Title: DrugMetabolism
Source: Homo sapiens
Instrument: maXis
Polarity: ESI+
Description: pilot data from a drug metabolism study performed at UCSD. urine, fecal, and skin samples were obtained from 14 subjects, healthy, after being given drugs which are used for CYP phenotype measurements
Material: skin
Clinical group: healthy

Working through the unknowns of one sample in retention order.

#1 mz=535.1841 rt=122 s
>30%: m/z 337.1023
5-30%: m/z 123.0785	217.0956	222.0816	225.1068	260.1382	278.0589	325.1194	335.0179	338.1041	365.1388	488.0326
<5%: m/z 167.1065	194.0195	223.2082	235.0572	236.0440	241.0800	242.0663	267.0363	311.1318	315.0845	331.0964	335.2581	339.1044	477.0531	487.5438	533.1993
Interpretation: Best ion formula, uncertain: C25H26F3N4O6+. This scan alone may not settle the call.
Assigned peaks: 242.0663 C10H12NO6+

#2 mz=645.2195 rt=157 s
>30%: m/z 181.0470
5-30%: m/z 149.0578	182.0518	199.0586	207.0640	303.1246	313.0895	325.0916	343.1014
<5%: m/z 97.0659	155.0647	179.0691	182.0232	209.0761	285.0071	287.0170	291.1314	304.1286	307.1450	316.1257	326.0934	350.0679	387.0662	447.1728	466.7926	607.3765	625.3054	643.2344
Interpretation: Ion C32H37O14+, likely [M+H]+ of C32H36O14; structure open.
Assigned peaks: 343.1014 C15H19O9+ | 325.0916 C15H17O8+ | 313.0895 C14H17O8+ | 303.1246 C10H23O10+ | 207.0640 C11H11O4+ | 199.0586 C9H11O5+ | 181.0470 C9H9O4+ | 149.0578 C9H9O2+

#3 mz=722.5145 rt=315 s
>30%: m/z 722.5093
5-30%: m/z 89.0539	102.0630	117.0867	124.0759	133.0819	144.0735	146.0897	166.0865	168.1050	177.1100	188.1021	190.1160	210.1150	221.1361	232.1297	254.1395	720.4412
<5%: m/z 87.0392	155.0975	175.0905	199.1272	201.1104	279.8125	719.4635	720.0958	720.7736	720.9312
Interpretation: Best ion formula, uncertain: C41H73NO7P+. Another ion of the same compound would help confirm this.

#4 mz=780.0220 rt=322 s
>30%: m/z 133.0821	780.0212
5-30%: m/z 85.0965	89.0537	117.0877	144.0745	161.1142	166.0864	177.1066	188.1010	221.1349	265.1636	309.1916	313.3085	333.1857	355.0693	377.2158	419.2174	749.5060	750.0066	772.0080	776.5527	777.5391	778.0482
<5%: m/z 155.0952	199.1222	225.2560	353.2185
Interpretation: Neutral losses: CH2O to 750.0066. Fragments with one fitting formula: 144.0745 C5H10N3O2+.

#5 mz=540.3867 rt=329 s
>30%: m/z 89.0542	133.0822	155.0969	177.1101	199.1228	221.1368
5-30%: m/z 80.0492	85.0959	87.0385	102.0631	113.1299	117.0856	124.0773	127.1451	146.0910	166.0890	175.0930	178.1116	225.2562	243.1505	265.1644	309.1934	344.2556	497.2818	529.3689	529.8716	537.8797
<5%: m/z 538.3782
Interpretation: Best ion formula, uncertain: C28H55NNaO7+. Another ion of the same compound would help confirm this.

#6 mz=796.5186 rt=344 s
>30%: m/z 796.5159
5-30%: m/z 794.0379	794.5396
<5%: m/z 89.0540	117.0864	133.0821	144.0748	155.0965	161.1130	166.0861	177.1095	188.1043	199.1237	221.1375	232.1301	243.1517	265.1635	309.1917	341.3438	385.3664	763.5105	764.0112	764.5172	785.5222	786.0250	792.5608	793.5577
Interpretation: Best ion formula, uncertain: C45H76NNaO7P+. Another ion of the same compound would help confirm this.

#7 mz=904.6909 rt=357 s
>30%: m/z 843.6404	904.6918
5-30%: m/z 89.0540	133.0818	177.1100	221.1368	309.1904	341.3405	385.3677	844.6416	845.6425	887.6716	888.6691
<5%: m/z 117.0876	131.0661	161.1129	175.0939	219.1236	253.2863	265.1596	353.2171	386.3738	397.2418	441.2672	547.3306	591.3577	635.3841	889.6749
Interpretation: Ion C46H98NO15+, likely [M+NH4]+ of C46H94O15; structure open. Class: Organooxygen compounds.
Assigned peaks: 904.6918 C46H98NO15+ precursor | 887.6716 C46H95O15+ (loss of NH3) | 843.6404 C44H91O14+ (loss of C2H7NO) | 591.3577 C26H55O14+ | 397.2418 C18H37O9+ | 385.3677 C24H49O3+ | 353.2171 C16H33O8+ | 341.3405 C22H45O2+ | 309.1904 C14H29O7+ | 265.1596 C19H21O+ | 253.2863 C18H37+ | 221.1368 C10H21O5+ | 177.1100 C8H17O4+ | 175.0939 C8H15O4+
Candidates for C46H94O15 [M+NH4]+, with the chance of each: CCCCCCCCCCCCCCCCCCOCCOCCOCCOCCOCCOCCOCCOCCOCCOCCOCCOCCOCCOCCO (0.39) | other (0.61)

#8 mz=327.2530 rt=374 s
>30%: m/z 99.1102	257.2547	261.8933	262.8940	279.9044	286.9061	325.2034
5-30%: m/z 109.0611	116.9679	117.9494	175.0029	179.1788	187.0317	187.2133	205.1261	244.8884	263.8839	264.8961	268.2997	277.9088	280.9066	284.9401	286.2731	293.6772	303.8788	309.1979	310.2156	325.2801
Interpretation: Best ion formula, uncertain: C19H35O4+. This scan alone may not settle the call.

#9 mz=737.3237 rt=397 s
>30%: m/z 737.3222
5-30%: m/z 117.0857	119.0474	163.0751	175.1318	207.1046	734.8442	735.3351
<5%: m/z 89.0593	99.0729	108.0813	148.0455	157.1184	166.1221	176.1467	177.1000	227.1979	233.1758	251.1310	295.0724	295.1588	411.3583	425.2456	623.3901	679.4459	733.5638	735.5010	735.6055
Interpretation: Fragments with one fitting formula: 108.0813 C7H10N+, 89.0593 C4H9O2+. Commonly read as 89.0593 (polyethylene glycol unit), though other structures fit.

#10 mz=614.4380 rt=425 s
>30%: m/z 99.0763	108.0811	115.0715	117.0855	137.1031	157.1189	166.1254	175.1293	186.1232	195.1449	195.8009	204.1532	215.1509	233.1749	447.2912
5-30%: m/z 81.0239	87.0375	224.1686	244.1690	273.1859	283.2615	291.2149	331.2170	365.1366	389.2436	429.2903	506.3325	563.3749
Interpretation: Fragments with one fitting formula: 108.0811 C7H10N+.
